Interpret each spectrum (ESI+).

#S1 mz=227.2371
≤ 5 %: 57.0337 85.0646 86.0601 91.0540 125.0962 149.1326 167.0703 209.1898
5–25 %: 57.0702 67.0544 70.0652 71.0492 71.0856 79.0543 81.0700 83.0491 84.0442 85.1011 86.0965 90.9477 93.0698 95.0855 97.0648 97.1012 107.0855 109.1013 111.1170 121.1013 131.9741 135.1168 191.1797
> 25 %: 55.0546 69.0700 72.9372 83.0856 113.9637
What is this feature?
Likely formula C15H30O ([M+H]+, ion C15H31O+). RT 0.2 min.
Assigned peaks: 111.1170 C8H15+; 109.1013 C8H13+; 97.1012 C7H13+; 95.0855 C7H11+; 85.1011 C6H13+; 85.0646 C5H9O+; 83.0856 C6H11+; 81.0700 C6H9+; 71.0856 C5H11+; 71.0492 C4H7O+; 69.0700 C5H9+; 67.0544 C5H7+; 57.0702 C4H9+; 55.0546 C4H7+

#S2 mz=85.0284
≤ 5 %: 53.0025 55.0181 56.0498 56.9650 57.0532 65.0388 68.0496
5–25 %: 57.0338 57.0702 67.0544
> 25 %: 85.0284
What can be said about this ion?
Likely formula C4H4O2 ([M+H]+, ion C4H5O2+). RT 0.2 min.

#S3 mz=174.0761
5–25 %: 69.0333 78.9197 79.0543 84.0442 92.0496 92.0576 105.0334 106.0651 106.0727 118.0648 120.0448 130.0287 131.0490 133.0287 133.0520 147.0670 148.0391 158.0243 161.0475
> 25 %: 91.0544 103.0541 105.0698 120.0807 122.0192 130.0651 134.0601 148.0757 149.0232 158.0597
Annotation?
Composition C7H12NO4+; not identified further. This scan alone may not settle the call. Much of the strong signal is not assigned to this ion. RT 0.2 min.

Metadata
Organism: Mus musculus
MS platform: Q Exactive
Preparation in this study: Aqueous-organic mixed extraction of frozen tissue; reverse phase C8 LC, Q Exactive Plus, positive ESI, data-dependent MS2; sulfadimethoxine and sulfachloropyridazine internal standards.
Material: large intestine tissue
Treatment: uninfected control
Method: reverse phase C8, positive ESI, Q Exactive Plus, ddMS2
Time: 89 days post infection
Setting: 5 cm from anus
Health: healthy
Study: Mice GIMap Large-Intestine Positive
Repository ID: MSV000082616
